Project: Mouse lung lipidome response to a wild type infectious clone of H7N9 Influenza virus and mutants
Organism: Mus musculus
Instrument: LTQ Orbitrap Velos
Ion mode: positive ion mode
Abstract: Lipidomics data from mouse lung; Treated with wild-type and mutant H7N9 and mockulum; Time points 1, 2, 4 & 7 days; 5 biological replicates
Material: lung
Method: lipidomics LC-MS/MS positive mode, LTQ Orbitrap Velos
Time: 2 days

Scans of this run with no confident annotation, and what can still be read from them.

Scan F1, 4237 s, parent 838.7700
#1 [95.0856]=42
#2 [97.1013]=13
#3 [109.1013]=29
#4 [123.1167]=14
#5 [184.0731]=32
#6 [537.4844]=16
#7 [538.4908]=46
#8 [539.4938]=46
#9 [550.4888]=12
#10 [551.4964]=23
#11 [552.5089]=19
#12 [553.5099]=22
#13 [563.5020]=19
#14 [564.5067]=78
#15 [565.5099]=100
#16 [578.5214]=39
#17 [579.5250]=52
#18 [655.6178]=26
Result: Low-mass fragments fit 123.1167 C9H15+, 109.1013 C8H13+, 97.1013 C7H13+, 95.0856 C7H11+.

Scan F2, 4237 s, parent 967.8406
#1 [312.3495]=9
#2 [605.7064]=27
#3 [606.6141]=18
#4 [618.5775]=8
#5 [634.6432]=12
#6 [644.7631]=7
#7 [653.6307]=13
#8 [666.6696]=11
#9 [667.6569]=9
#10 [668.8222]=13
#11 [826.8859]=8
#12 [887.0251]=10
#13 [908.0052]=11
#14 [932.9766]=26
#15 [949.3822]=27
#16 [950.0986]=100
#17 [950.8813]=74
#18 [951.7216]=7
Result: Ion formula probably C61H111N2O6+. This ion alone may not settle the call.

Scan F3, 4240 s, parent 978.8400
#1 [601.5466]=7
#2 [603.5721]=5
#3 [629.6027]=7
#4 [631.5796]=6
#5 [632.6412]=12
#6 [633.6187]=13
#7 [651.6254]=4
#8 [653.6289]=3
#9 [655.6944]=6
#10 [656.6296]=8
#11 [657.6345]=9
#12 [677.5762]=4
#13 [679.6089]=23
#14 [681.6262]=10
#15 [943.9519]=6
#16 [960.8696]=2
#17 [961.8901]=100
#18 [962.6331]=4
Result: Ion formula probably C63H110NO6+. The selected precursor is its M+2 isotope peak.

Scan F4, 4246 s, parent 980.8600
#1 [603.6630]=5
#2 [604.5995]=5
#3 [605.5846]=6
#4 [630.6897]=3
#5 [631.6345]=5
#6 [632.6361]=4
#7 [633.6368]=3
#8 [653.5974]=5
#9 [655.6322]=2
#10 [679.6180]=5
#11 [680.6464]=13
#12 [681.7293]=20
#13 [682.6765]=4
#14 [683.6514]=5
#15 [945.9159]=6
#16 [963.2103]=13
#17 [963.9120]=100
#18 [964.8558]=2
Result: The ion is C61H115NNaO6+. This ion alone may not settle the call. Some main peaks are unassigned, so the spectrum may be mixed.

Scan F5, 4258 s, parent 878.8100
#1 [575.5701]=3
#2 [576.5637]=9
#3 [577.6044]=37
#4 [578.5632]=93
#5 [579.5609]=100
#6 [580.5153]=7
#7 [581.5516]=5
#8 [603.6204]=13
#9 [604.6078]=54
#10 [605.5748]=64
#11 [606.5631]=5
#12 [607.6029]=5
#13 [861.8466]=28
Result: Ion formula probably C55H106NO6+. The selected precursor is its M+2 isotope peak. (p = 0.77)

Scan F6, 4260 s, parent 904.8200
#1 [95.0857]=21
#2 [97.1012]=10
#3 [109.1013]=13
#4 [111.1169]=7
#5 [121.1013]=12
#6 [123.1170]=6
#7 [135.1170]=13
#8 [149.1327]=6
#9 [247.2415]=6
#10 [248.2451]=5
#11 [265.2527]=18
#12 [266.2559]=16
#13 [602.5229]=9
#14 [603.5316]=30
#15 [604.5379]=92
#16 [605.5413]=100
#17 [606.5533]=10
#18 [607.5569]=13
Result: The ion is C57H108NO6+. The selected precursor is its M+2 isotope peak.

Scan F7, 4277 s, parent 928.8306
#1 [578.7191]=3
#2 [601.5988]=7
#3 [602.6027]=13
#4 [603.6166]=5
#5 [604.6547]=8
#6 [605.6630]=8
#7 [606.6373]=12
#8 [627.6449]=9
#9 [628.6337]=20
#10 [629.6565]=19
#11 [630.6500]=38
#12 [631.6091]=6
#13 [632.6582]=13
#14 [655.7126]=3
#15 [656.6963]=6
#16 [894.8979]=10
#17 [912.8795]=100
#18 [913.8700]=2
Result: Ion formula probably C59H110NO6+.

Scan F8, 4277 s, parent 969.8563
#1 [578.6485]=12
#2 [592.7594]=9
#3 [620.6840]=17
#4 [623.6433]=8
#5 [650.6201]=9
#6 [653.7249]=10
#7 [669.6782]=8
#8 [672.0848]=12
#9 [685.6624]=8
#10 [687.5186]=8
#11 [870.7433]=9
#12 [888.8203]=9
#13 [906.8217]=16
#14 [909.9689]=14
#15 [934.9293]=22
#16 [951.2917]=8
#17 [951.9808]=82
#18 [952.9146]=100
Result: Ion formula probably C61H113N2O6+. This ion alone may not settle the call.

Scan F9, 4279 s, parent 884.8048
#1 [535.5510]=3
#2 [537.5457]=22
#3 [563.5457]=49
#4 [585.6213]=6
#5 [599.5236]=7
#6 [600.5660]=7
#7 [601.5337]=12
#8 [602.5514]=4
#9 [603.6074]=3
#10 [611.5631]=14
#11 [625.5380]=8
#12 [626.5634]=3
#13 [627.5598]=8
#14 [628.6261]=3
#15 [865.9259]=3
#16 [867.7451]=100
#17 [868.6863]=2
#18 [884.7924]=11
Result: Ion formula probably C57H106NO5+. A better scan would help confirm this.

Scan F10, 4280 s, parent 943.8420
#1 [601.6320]=12
#2 [602.6227]=22 <C41H80NO+>
#3 [604.5925]=4
#4 [615.6340]=7
#5 [616.5880]=20 <C37H78NO5+>
#6 [617.6400]=3
#7 [618.7197]=6
#8 [620.6615]=4
#9 [629.6743]=17 <C43H85N2+>
#10 [630.6316]=25
#11 [643.6210]=21 <C40H83O5+>
#12 [644.6857]=36
#13 [645.6649]=12 <C43H85N2O+>
#14 [646.6307]=32
#15 [658.7443]=4
#16 [908.8981]=10
#17 [926.1449]=8
#18 [926.8854]=100
Result: Ion formula probably C59H111N2O6+. This ion alone may not settle the call. (p = 0.63)

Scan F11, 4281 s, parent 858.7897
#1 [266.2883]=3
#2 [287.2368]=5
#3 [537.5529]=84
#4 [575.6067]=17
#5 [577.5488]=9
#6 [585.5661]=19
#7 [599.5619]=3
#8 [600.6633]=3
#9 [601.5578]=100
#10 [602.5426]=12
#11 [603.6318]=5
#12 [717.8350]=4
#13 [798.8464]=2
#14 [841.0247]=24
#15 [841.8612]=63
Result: Ion formula probably C55H104NO5+.

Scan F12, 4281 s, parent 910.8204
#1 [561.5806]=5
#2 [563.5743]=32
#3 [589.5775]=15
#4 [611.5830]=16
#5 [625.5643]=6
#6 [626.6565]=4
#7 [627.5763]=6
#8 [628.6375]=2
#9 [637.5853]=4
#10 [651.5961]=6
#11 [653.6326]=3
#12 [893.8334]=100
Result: Ion formula probably C59H108NO5+. A better scan would help confirm this.

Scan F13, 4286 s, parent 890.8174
#1 [575.6036]=12
#2 [577.5942]=28 <C39H77O2+>
#3 [589.6255]=26 <C41H81O+>
#4 [591.6060]=100 <C40H79O2+>
#5 [592.2488]=4
#6 [593.6170]=18
#7 [603.6191]=50
#8 [605.6075]=17
#9 [617.6193]=35
#10 [619.6300]=4
#11 [873.8402]=17
Result: Ion formula probably C56H108NO6+.

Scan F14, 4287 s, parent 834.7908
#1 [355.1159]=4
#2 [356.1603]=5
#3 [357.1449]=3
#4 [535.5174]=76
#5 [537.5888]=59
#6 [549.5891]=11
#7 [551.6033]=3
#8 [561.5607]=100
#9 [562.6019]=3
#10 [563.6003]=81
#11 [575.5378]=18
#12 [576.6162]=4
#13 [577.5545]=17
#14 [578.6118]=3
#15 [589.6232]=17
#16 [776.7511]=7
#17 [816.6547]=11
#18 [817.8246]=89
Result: Ion formula probably C53H104NO5+.

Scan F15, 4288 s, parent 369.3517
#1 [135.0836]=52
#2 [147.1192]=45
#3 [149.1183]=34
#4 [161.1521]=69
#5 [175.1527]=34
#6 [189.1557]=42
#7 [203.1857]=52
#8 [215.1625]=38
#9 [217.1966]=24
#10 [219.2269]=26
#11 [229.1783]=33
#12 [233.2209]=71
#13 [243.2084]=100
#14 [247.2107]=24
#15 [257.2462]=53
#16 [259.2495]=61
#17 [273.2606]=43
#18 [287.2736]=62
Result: The ion is C27H45+. A better scan would help confirm this. Some main peaks are unassigned, so the spectrum may be mixed.

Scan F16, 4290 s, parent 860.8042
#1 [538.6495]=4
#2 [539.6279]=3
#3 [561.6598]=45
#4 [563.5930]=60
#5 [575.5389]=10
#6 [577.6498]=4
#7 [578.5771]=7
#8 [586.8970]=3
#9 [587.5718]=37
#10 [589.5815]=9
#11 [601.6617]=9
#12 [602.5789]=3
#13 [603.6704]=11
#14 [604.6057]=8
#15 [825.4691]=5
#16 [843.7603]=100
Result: Ion formula probably C55H106NO5+. A better scan would help confirm this.

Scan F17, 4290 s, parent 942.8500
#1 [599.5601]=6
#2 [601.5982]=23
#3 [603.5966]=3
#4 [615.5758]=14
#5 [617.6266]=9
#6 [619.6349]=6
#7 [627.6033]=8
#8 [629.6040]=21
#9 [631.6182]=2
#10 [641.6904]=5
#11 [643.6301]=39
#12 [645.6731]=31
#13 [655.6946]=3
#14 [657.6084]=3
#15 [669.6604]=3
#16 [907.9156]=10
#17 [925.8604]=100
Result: Ion formula probably C60H112NO6+. A better scan would help confirm this.

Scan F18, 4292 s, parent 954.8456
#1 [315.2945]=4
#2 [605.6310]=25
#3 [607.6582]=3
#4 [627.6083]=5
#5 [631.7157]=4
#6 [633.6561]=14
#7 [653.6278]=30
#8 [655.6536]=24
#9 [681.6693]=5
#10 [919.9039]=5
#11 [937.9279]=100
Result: Ion formula probably C61H112NO6+. Some main peaks are unassigned, so the spectrum may be mixed.

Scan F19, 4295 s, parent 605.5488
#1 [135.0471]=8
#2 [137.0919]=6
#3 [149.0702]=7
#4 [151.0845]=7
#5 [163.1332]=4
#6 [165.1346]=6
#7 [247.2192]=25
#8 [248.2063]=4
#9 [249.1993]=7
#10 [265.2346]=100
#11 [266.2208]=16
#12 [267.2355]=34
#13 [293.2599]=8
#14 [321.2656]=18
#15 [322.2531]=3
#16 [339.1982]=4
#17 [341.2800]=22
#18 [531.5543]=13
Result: The ion is C39H73O4+. A better scan would help confirm this.

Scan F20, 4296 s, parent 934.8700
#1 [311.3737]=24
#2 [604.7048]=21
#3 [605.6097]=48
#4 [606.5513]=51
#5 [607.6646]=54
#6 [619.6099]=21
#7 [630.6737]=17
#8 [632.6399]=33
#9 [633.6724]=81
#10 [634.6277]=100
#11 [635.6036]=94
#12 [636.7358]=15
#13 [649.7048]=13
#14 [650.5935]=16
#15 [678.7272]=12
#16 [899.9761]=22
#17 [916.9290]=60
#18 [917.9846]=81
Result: Ion formula probably C59H114NO6+. The selected precursor is its M+2 isotope peak.

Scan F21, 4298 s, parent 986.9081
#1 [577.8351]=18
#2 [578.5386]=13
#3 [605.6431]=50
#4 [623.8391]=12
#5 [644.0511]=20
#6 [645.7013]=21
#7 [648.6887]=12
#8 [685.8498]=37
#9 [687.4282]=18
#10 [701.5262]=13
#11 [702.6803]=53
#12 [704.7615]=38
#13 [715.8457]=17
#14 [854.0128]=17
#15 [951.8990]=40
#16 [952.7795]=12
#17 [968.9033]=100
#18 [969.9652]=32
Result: The ion is C63H120NO6+.

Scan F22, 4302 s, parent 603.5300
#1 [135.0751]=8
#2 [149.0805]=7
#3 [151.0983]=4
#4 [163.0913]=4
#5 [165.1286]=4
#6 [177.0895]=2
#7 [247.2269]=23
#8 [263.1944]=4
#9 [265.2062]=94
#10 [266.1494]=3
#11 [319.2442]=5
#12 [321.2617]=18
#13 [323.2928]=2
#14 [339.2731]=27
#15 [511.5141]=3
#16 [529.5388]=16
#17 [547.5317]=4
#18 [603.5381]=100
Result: The ion is C39H71O4+. A better scan would help confirm this.

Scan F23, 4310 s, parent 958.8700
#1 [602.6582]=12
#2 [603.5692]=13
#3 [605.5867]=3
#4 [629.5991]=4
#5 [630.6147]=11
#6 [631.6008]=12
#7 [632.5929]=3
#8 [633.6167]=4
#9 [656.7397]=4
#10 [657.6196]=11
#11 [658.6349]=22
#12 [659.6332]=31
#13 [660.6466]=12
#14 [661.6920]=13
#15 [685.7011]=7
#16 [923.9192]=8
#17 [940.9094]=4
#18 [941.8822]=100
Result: Ion formula probably C61H114NO6+. The selected precursor is its M+2 isotope peak.

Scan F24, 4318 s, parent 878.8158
#1 [577.5467]=100
#2 [578.5713]=5
#3 [579.5721]=66 <C38H75O3+>
#4 [604.6880]=2
#5 [605.5875]=93 <C40H77O3+>
#6 [606.4720]=3
#7 [607.6313]=3
#8 [861.8444]=10
Result: Ion formula probably C55H108NO6+. A better scan would help confirm this. (p = 0.77)

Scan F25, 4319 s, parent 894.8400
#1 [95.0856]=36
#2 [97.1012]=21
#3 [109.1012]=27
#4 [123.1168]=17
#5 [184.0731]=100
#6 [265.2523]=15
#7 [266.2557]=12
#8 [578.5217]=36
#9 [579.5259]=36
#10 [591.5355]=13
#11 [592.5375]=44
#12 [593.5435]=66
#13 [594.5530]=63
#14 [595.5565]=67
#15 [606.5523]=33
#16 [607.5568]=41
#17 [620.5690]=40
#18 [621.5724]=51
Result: Low-mass fragments fit 123.1168 C9H15+, 109.1012 C8H13+, 97.1012 C7H13+, 95.0856 C7H11+.
